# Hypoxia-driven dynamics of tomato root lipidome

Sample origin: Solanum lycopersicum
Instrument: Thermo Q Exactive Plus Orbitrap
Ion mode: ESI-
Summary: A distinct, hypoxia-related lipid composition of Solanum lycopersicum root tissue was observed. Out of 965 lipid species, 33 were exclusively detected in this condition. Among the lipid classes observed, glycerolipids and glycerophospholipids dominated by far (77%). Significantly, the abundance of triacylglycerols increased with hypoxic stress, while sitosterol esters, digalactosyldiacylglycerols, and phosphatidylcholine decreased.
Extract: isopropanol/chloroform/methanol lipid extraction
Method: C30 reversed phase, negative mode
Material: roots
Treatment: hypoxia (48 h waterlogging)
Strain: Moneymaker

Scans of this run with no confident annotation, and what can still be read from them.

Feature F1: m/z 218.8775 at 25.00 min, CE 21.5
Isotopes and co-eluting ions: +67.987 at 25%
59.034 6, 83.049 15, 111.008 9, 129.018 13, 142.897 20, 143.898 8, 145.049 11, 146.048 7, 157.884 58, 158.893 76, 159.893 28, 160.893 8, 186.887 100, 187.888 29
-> Likely inorganic or metal-containing ion. Confidence 0.80.

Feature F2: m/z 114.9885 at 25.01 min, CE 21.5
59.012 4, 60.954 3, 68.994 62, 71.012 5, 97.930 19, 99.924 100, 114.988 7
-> Likely inorganic or metal-containing ion. This scan alone may not settle the call. Confidence 0.78. The spectrum may be mixed.

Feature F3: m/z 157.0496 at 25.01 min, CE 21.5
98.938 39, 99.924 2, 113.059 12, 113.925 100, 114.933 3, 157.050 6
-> Likely inorganic or metal-containing ion. Confidence 0.80. The spectrum may be mixed.

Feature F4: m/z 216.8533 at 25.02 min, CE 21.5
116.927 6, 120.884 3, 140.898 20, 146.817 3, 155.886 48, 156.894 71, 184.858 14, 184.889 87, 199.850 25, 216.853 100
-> Likely inorganic or metal-containing ion. Confidence 0.80. The spectrum may be mixed.

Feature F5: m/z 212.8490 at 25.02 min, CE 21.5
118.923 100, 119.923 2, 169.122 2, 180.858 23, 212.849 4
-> Likely inorganic or metal-containing ion. Confidence 0.80. The spectrum may be mixed.

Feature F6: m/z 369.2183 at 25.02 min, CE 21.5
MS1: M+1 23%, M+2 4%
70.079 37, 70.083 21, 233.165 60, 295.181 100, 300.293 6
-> Best ion formula, uncertain: C22H29N2O3-. This scan alone may not settle the call. Confidence 0.82.
Annotated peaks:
- 295.181 C19H23N2O- (loss of C3H6O2)
- 233.165 C14H21N2O-

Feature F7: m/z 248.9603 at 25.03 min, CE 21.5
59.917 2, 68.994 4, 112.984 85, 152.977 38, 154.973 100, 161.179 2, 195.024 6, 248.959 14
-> Likely inorganic or metal-containing ion. Confidence 0.80.

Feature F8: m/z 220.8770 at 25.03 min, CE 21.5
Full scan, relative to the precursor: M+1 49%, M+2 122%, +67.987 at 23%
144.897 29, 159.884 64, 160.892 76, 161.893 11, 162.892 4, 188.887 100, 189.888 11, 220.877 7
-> Likely inorganic or metal-containing ion. Confidence 0.80.

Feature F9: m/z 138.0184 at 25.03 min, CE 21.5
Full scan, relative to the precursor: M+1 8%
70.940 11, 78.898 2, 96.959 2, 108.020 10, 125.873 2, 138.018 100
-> Likely inorganic or metal-containing ion. Confidence 0.65.

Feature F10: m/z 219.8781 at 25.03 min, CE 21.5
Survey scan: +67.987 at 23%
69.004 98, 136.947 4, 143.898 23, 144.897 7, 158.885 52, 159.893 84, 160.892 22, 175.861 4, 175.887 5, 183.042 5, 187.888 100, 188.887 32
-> Likely inorganic or metal-containing ion. Confidence 0.80.

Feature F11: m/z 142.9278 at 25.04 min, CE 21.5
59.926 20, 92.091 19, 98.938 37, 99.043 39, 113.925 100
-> Likely inorganic or metal-containing ion. Confidence 0.65. The spectrum may be mixed.

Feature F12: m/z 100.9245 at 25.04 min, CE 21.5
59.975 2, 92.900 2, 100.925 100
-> Likely inorganic or metal-containing ion. This scan alone may not settle the call. Confidence 0.78. The spectrum may be mixed.

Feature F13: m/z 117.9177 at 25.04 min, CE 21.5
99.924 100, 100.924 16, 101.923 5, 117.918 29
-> Likely inorganic or metal-containing ion. This scan alone may not settle the call. Confidence 0.78. The spectrum may be mixed.

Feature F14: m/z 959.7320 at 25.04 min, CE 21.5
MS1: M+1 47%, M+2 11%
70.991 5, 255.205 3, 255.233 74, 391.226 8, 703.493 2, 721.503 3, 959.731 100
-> [M-H]- of C54H105O11P; probably CCCCCCCCCCCCCCCC(=O)OCC(COP(=O)(O)OCC(CO)OC(=O)CCCCCCCCCCCCCCC)OC(=O)CCCCCCCCCCCCCCC or a near isomer. Class: Glycerophospholipids. Confidence 0.84.
Annotated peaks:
- 959.731 C54H104O11P- precursor
- 391.226 C19H36O6P-
- 255.233 C16H31O2-
Candidates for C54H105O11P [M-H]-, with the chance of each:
- CCCCCCCCCCCCCCCC(=O)OCC(O)COP(=O)(O)OCC(COC(=O)CCCCCCCCCCCCCCC)OC(=O)CCCCCCCCCCCCCCC: 30%
- CCCCCCCCCCCCCCCC(=O)OCC(COP(=O)(O)OCC(CO)OC(=O)CCCCCCCCCCCCCCC)OC(=O)CCCCCCCCCCCCCCC: 6%
- other: 64%

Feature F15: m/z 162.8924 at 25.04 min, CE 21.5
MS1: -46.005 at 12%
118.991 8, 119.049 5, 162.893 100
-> Likely inorganic or metal-containing ion. This scan alone may not settle the call. Confidence 0.78.

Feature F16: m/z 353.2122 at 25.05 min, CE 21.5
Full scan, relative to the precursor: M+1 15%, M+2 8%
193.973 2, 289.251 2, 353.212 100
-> Best ion formula, uncertain: C23H29O3-. This scan alone may not settle the call.

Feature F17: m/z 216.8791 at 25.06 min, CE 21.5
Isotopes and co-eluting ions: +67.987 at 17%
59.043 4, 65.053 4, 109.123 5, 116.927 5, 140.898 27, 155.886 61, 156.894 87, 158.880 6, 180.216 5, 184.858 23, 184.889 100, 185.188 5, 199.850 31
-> Likely inorganic or metal-containing ion. Confidence 0.80.

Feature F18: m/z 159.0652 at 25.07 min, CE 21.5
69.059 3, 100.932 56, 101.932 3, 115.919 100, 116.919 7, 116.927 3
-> Likely inorganic or metal-containing ion. Confidence 0.80. The spectrum may be mixed.

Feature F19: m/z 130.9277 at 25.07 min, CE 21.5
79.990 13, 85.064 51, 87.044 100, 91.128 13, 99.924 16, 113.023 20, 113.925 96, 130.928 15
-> Likely inorganic or metal-containing ion. Confidence 0.80. The spectrum may be mixed.

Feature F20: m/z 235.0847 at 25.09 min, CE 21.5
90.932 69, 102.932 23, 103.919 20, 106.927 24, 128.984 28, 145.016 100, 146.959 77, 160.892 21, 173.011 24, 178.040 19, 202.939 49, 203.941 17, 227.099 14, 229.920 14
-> Likely inorganic or metal-containing ion. This scan alone may not settle the call. Confidence 0.78.

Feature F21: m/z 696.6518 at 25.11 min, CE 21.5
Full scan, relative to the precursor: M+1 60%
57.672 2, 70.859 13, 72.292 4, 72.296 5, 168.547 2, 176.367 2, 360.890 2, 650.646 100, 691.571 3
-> Ion formula C43H86NO5-; adduct and structure open. Class: Sphingolipids. Confidence 0.98.
Annotated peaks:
- 650.646 C42H84NO3- (loss of CH2O2)

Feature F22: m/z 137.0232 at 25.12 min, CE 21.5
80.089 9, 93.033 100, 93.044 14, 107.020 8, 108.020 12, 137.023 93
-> Likely inorganic or metal-containing ion. This scan alone may not settle the call. Confidence 0.78.

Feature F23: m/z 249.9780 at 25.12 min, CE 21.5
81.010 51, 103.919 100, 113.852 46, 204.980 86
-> Likely inorganic or metal-containing ion. Confidence 0.65.

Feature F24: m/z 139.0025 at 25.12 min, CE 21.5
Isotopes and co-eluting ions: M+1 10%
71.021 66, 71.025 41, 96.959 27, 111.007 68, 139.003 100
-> Likely inorganic or metal-containing ion. This scan alone may not settle the call. Confidence 0.78.

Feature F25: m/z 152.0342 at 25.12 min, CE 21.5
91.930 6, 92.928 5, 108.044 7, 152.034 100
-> Likely inorganic or metal-containing ion. This scan alone may not settle the call. Confidence 0.78.

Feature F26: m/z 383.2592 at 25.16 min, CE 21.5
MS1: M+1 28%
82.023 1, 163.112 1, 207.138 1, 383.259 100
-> Best ion formula, uncertain: C25H35O3-. Confidence 0.89.
Annotated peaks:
- 383.259 C25H35O3- precursor
- 207.138 C13H19O2-
- 163.112 C11H15O-

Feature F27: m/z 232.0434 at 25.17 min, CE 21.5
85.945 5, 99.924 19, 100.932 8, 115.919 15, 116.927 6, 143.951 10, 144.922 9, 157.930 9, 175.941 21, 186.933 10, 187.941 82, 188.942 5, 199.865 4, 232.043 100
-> Likely inorganic or metal-containing ion. Confidence 0.80. The spectrum may be mixed.

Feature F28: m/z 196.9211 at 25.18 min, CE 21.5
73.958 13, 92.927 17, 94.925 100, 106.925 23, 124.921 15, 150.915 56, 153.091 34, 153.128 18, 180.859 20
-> Likely inorganic or metal-containing ion. Confidence 0.80. The spectrum may be mixed.

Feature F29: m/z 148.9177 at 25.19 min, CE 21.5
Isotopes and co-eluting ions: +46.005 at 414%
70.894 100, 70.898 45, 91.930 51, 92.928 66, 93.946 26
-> Likely inorganic or metal-containing ion. Confidence 0.80.
